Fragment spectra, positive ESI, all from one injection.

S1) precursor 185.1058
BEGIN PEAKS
51.0221|0.77 "C4H3+ (loss of C8H10N2)"
53.0383|1.00 "C4H5+ (loss of C8H8N2)"
54.0324|0.39 "C3H4N+ (loss of C9H9N)"
63.0228|0.27 "C5H3+ (loss of C7H10N2)"
65.0234|0.15
65.0367|0.79
66.0453|0.93
67.0481|0.29
74.0128|0.37
77.0366|0.49
78.0342|0.13 "C5H4N+ (loss of C7H9N)"
78.0438|0.27
80.0480|0.69 "C5H6N+ (loss of C7H7N)"
81.0526|0.19
82.0550|0.13
89.0383|0.34 "C7H5+ (loss of C5H8N2)"
90.0296|0.35
90.0390|0.13
92.0451|0.44
93.0553|0.32
115.0526|0.44 "C9H7+ (loss of C3H6N2)"
140.0460|0.38
END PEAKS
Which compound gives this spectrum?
Ion C12H13N2+, likely [M+H]+ of C12H12N2; structure open. A better scan would help confirm this. (p = 0.93). Elutes at 1.8 min.
Candidates for C12H12N2 [M+H]+, with the chance of each: 20% N-Phenyl-1,4-benzenediamine, Nc1ccc(Nc2ccccc2)cc1 | 4% 2-N-phenylbenzene-1,2-diamine, Nc1ccccc1Nc1ccccc1 | 76% none of these

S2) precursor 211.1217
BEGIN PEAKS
51.0217|0.56 "C4H3+ (loss of C10H12N2)"
65.0379|1.00 "C5H5+ (loss of C9H10N2)"
66.0498|0.12
76.0229|0.11
77.0368|0.79 "C6H5+ (loss of C8H10N2)"
78.0393|0.14
80.0495|0.13 "C5H6N+ (loss of C9H9N)"
89.0376|0.09 "C7H5+ (loss of C7H10N2)"
90.0454|0.14
91.0529|0.53 "C7H7+ (loss of C7H8N2)"
100.0139|0.14
115.0556|0.29
118.0613|0.36
127.0520|0.12
128.0582|0.20
139.0544|0.27 "C11H7+ (loss of C3H8N2)"
140.0503|0.18 "C10H6N+ (loss of C4H9N)"
154.0584|0.22
166.0620|0.60
167.0716|0.70
168.0768|0.15
169.0736|0.09
END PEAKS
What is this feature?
Ion C14H15N2+, likely [M+H]+ of C14H14N2; structure open. (p = 0.88). Elutes at 1.8 min.
Candidates for C14H14N2 [M+H]+, with the chance of each: 7% N,N-diphenylaziridin-1-amine, c1ccc(N(c2ccccc2)N2CC2)cc1 | 5% 2-ethenyl-1,1-diphenylhydrazine, C=CNN(c1ccccc1)c1ccccc1 | 88% none of these

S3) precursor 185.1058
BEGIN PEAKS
51.0215|0.53 "C4H3+ (loss of C8H10N2)"
53.0381|0.24 "C4H5+ (loss of C8H8N2)"
54.0437|0.18
56.9640|0.15
63.0196|0.13
65.0383|0.53 "C5H5+ (loss of C7H8N2)"
66.0458|0.41
67.0397|0.11
74.0169|0.10
77.0398|0.14 "C6H5+ (loss of C6H8N2)"
80.0482|1.00 "C5H6N+ (loss of C7H7N)"
81.0519|0.39
90.0298|0.17
90.0398|0.11
92.0540|0.11
108.0666|0.15
113.0366|0.23 "C9H5+ (loss of C3H8N2)"
115.0499|0.16
128.0514|0.13
139.0516|0.40
140.0522|0.24
141.0464|0.11
END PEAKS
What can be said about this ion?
Ion C12H13N2+, likely [M+H]+ of C12H12N2; structure open. A better scan would help confirm this. (p = 0.93). Elutes at 1.8 min.
Candidates for C12H12N2 [M+H]+, with the chance of each: 13% N-Phenyl-1,4-benzenediamine, Nc1ccc(Nc2ccccc2)cc1 | 6% 2-N-phenylbenzene-1,2-diamine, Nc1ccccc1Nc1ccccc1 | 81% none of these

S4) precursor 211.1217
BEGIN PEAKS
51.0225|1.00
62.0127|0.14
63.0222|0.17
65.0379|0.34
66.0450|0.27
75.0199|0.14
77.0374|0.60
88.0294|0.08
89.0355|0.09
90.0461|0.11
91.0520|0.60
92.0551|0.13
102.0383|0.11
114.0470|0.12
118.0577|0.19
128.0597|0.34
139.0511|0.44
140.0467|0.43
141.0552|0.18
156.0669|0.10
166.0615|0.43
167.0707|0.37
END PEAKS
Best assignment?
Ion C14H15N2+, likely [M+H]+ of C14H14N2; structure open. Some main peaks are unassigned, so the spectrum may be mixed. Elutes at 1.8 min.

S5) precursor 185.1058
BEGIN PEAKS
51.0218|0.50 "C4H3+ (loss of C8H10N2)"
53.0382|0.20 "C4H5+ (loss of C8H8N2)"
54.0331|0.28 "C3H4N+ (loss of C9H9N)"
54.0416|0.18
63.0228|0.34 "C5H3+ (loss of C7H10N2)"
65.0375|0.62 "C5H5+ (loss of C7H8N2)"
66.0431|0.29
75.0212|0.76
76.0182|0.18
77.0396|0.29 "C6H5+ (loss of C6H8N2)"
80.0484|1.00 "C5H6N+ (loss of C7H7N)"
88.0264|0.10
89.0374|0.48 "C7H5+ (loss of C5H8N2)"
90.0421|0.16
92.0486|0.13 "C6H6N+ (loss of C6H7N)"
93.0546|0.12
103.0544|0.15 "C8H7+ (loss of C4H6N2)"
107.0538|0.12
108.0657|0.13
126.0446|0.12
139.0540|0.19 "C11H7+ (loss of CH6N2)"
140.0472|0.63
END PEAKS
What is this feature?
Ion C12H13N2+, likely [M+H]+ of C12H12N2; structure open. A better scan would help confirm this. (p = 0.93). Elutes at 1.8 min.

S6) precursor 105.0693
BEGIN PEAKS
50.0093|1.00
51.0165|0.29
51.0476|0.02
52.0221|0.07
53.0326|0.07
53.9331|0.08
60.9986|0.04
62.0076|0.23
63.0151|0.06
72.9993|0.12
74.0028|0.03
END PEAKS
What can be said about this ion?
Ion formula C8H9+; adduct and structure open. Some main peaks are unassigned, so the spectrum may be mixed. Elutes at 1.9 min.

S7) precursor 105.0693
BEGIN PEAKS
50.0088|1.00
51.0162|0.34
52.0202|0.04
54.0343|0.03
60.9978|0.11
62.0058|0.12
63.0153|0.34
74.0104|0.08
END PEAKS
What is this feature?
Ion formula C8H9+; adduct and structure open. Some main peaks are unassigned, so the spectrum may be mixed. Elutes at 1.9 min.

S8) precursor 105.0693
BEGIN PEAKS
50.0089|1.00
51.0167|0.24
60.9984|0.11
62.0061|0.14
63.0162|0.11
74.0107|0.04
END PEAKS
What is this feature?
Ion formula C8H9+; adduct and structure open. Some main peaks are unassigned, so the spectrum may be mixed. Elutes at 1.9 min.

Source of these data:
Sample origin: Antarctic bacteria
MS platform: Agilent QTOF
Study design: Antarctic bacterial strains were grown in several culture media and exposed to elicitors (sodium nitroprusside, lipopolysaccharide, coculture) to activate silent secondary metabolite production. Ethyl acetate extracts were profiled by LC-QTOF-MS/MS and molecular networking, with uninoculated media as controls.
Medium: ES
Dataset: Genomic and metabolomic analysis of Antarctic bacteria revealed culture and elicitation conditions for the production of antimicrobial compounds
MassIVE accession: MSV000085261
